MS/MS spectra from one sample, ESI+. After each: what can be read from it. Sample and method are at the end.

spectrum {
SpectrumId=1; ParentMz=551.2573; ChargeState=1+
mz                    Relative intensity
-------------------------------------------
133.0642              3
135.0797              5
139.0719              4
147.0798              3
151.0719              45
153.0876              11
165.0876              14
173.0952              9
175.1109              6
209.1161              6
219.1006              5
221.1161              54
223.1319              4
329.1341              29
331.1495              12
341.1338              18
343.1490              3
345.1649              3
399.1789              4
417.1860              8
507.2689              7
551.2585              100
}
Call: Best ion formula, uncertain: C30H40NaO8+. This scan alone may not settle the call. Retention 11.3 min.
Peak formulas, by exact mass: 551.2585 = C30H40NaO8+ precursor | 507.2689 = C29H40NaO6+ loss of CO2 | 417.1860 = C21H30NaO7+ | 399.1789 = C23H27O6+ | 345.1649 = C18H26NaO5+ | 343.1490 = C18H24NaO5+ | 341.1338 = C18H22NaO5+ | 331.1495 = C17H24NaO5+ | 329.1341 = C17H22NaO5+ | 223.1319 = C13H19O3+ | 221.1161 = C13H17O3+ | 219.1006 = C13H15O3+ | 209.1161 = C12H17O3+ | 175.1109 = C12H15O+ | 173.0952 = C12H13O+ | 165.0876 = C8H14NaO2+ | 153.0876 = C7H14NaO2+ | 151.0719 = C7H12NaO2+ | 147.0798 = C10H11O+ | 139.0719 = C6H12NaO2+ | 135.0797 = C9H11O+ | 133.0642 = C9H9O+

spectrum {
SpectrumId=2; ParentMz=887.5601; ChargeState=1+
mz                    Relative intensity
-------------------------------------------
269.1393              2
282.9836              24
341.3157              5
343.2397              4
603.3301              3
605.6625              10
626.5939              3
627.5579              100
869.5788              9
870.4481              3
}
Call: Ion C45H85NaO13P+, likely [M+Na]+ of C45H85O13P; structure open. Class: Glycerophospholipids. This scan alone may not settle the call. Retention 10.5 min.

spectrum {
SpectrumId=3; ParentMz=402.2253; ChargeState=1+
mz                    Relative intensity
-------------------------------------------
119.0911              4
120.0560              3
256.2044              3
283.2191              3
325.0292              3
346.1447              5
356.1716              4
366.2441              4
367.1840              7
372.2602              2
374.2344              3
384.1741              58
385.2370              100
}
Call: Best ion formula, uncertain: C23H32NO5+. This scan alone may not settle the call. Much of the strong signal is not assigned to this ion. Retention 11.3 min.

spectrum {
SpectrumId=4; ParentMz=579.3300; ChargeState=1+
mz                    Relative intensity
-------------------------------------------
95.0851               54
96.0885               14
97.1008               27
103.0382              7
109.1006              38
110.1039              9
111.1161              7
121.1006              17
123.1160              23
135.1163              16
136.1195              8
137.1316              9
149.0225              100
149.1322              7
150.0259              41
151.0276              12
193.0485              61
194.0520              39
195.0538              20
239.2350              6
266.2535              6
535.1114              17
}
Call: Small ions: 149.1322 C11H17+, 137.1316 C10H17+, 135.1163 C10H15+, 123.1160 C9H15+, 121.1006 C9H13+, 111.1161 C8H15+, 109.1006 C8H13+, 103.0382 C4H7O3+, 97.1008 C7H13+, 95.0851 C7H11+. Retention 10.9 min.

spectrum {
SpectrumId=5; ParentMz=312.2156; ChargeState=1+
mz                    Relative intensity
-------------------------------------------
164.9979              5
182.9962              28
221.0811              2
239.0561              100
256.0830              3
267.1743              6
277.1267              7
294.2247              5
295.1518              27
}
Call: Ion formula C17H30NO4+; adduct and structure open. This scan alone may not settle the call. Much of the strong signal is not assigned to this ion. Retention 10.3 min.

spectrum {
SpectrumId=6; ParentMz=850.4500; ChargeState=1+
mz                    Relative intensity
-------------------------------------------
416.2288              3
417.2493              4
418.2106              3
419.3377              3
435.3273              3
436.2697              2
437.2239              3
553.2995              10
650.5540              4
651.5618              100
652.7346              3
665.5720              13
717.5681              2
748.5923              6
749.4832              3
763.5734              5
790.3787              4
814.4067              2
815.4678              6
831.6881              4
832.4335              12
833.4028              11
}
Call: Best ion formula, uncertain: C42H69NNaO15+. This scan alone may not settle the call. Much of the strong signal is not assigned to this ion. Retention 10.7 min.

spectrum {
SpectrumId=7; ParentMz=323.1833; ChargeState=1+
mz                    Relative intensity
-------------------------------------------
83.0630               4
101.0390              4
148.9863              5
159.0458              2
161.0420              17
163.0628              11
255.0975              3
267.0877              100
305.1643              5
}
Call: Best ion formula, uncertain: C18H27O5+. This scan alone may not settle the call. Much of the strong signal is not assigned to this ion. Retention 10.7 min.

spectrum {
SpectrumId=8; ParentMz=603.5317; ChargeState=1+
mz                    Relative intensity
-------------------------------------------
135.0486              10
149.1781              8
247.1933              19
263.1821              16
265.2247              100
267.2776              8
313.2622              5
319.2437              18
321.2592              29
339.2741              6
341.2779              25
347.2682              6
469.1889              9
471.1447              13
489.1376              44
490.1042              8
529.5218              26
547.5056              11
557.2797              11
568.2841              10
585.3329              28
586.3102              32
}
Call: Best ion formula, uncertain: C39H71O4+. This scan alone may not settle the call. Much of the strong signal is not assigned to this ion. Retention 10.4 min.

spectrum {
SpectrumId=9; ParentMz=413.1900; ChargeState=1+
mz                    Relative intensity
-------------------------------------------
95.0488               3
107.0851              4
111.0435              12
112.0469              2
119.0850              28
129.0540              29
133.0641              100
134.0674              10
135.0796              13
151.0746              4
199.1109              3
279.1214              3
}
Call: Candidate ion formulas, none certain: C19H29N2O8+ (97% of fragment height). If C19H29N2O8+: fragments: 151.0746 C9H11O2+, 135.0796 C9H11O+, 133.0641 C9H9O+, 129.0540 C6H9O3+, 119.0850 C9H11+, 111.0435 C6H7O2+. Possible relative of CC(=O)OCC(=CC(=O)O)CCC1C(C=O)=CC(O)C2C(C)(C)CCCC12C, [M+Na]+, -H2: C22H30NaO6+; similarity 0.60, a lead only. Retention 11.2 min.

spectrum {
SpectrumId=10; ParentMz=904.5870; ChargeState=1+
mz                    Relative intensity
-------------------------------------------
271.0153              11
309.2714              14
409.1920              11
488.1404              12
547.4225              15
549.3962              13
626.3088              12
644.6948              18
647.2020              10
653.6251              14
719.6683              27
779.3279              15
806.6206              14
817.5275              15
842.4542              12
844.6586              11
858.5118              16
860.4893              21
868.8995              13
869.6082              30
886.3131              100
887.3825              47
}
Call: Best ion formula, uncertain: C47H87NO13P+. This scan alone may not settle the call. Much of the strong signal is not assigned to this ion. Retention 10.4 min.

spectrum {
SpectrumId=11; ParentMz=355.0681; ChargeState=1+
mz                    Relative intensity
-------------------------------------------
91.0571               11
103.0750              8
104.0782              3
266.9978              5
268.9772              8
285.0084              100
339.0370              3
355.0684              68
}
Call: Reads as siloxane background ion. Retention 11.3 min.

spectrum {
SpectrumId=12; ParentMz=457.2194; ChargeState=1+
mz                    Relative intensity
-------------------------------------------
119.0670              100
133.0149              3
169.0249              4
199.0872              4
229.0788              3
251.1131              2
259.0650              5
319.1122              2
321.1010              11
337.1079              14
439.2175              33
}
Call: Best ion formula, uncertain: C26H33O7+. Another ion of the same compound would help confirm this. Much of the strong signal is not assigned to this ion. Retention 11.4 min.

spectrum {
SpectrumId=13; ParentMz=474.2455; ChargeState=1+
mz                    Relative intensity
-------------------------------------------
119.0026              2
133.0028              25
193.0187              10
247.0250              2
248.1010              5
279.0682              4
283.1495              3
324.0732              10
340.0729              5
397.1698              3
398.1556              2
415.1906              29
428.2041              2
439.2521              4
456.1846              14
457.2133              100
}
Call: Best ion formula, uncertain: C26H36NO7+. This scan alone may not settle the call. Retention 11.5 min.

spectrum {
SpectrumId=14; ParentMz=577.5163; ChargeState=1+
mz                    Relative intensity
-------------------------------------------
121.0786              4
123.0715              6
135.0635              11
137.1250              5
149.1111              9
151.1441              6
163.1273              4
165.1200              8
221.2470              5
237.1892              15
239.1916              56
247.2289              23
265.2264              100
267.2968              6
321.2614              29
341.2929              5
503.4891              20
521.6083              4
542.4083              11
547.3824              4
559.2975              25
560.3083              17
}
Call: Ion formula C37H69O4+; adduct and structure open. This scan alone may not settle the call. Retention 10.4 min.

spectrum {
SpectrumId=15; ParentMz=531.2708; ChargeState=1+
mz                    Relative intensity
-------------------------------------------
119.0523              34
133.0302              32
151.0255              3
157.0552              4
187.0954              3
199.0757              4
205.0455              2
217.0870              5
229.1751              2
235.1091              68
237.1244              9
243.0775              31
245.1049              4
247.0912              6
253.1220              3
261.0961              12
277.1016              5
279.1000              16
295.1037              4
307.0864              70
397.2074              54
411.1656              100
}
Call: Best ion formula, uncertain: C33H39O6+. Another ion of the same compound would help confirm this. Much of the strong signal is not assigned to this ion. Retention 10.6 min.

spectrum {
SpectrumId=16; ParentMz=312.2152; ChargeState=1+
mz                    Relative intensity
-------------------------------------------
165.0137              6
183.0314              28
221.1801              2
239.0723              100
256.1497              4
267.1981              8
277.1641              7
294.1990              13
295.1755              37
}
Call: Ion formula C17H30NO4+; adduct and structure open. This scan alone may not settle the call. Much of the strong signal is not assigned to this ion. Retention 11.4 min.

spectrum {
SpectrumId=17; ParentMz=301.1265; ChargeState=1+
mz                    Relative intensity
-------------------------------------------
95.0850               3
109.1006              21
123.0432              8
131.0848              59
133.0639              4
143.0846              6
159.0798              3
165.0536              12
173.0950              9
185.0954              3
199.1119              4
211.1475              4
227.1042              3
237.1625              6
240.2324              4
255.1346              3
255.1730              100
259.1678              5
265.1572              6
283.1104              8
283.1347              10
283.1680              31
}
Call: Small ions: 143.0846 C11H11+, 131.0848 C10H11+, 123.0432 C7H7O2+, 109.1006 C8H13+. Retention 11.0 min.

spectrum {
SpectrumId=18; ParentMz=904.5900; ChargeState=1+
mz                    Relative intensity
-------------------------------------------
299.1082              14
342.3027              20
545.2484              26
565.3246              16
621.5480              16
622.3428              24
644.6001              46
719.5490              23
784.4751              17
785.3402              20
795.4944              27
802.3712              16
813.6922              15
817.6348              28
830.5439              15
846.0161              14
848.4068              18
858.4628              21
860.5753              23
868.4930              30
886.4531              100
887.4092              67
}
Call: Best ion formula, uncertain: C47H87NO13P+. This scan alone may not settle the call. Retention 11.5 min.

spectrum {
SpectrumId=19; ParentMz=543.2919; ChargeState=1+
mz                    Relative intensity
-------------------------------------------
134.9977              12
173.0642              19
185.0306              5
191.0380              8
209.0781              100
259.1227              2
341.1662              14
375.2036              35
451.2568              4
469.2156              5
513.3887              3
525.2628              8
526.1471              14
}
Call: Best ion formula, uncertain: C31H43O8+. This scan alone may not settle the call. Much of the strong signal is not assigned to this ion. Retention 11.1 min.

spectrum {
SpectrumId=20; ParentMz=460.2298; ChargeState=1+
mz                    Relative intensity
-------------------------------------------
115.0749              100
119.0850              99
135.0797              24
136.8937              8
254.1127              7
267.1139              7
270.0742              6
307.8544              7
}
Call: Candidate ion formulas, none certain: C25H34NO7+ (79% of fragment height). If C25H34NO7+: fragment formulas: 270.0742 C15H12NO4+, 135.0797 C9H11O+, 119.0850 C9H11+, 115.0749 C6H11O2+. Retention 11.2 min.

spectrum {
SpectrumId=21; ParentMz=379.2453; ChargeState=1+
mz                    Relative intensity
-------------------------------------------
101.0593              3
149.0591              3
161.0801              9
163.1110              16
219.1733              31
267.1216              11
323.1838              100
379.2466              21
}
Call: Best ion formula, uncertain: C22H35O5+. Retention 10.8 min.
Peak formulas, by exact mass: 379.2466 = C22H35O5+ precursor | 323.1838 = C18H27O5+ loss of C4H8 | 267.1216 = C14H19O5+ | 219.1733 = C15H23O+ | 163.1110 = C11H15O+ | 161.0801 = C7H13O4+
Candidates for C22H36O6 [M+H-H2O]+, with the chance of each: CC(C)(C)c1cc(CCC(=O)OCC(CO)(CO)CO)cc(C(C)(C)C)c1O: 0.30 | other: 0.70

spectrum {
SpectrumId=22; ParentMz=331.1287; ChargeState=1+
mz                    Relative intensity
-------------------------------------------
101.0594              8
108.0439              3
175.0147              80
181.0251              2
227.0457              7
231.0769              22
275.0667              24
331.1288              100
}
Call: Best ion formula, uncertain: C15H24O6P+. Retention 11.4 min.
Peak formulas, by exact mass: 331.1288 = C15H24O6P+ precursor | 275.0667 = C11H16O6P+ loss of C4H8 | 231.0769 = C10H16O4P+ | 227.0457 = C10H12O4P+ | 175.0147 = C6H8O4P+ | 101.0594 = C5H9O2+
Candidates for C15H23O6P [M+H]+, with the chance of each: CCCCOP(=O)(OCC1(CO)COC1)Oc1ccccc1 (in silico): 0.15 | other: 0.85

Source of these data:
Sample origin: Homo sapiens
Instrument: LTQ Orbitrap Velos
Preparation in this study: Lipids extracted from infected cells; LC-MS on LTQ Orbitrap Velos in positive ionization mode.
This injection: time: 72 h post-infection; dose: MOI 5; method: lipidomics, positive ionization, LTQ Orbitrap Velos; strain: 2B4; material: cells; treatment: mock infection
Study: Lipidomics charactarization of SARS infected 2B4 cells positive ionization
